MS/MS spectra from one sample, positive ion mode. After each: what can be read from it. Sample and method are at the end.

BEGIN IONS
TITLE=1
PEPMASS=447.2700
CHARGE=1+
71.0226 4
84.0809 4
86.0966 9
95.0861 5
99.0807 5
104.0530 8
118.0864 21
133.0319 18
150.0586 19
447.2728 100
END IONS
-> Fragments with one fitting formula: 118.0864 C5H12NO2+, 99.0807 C6H11O+, 95.0861 C7H11+, 86.0966 C5H12N+, 84.0809 C5H10N+. Possible markers: 86.0966 (leucine or isoleucine immonium), 84.0809 (lysine or pipecolate immonium). RT = 234 s

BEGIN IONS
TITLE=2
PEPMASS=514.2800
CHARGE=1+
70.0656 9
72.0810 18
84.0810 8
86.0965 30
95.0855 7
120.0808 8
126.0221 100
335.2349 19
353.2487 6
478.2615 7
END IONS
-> Best ion formula, uncertain: C26H44NO7S+. RT = 236 s.
Peak assignments: 70.0656 C4H8N+ | 72.0810 C4H10N+ | 84.0810 C5H10N+ | 86.0965 C5H12N+ | 95.0855 C7H11+ | 120.0808 C8H10N+ | 126.0221 C2H8NO3S+ | 353.2487 C24H33O2+ | 478.2615 C26H40NO5S+ (2 H2O lost)

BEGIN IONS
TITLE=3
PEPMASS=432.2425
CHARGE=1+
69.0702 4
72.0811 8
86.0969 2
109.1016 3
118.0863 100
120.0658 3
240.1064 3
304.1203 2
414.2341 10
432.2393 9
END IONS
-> Best ion formula, uncertain: C21H38NO6S+. This scan alone may not settle the call. RT = 236 s.
Peak assignments: 72.0811 C4H10N+ | 118.0863 C5H12NO2+ | 432.2393 precursor

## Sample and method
Organism: Mus musculus
Mass spectrometer: Q Exactive
Study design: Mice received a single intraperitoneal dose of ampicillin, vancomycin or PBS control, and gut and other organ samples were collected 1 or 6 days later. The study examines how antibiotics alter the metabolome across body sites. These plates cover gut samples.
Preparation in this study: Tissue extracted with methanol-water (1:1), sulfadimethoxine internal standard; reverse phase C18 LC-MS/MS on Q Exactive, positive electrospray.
Run details: extract: methanol-water (1:1); material: caecum; method: reverse phase C18, positive ESI, Q Exactive
Study: ABX 3D Mouse Plates 1-16
Repository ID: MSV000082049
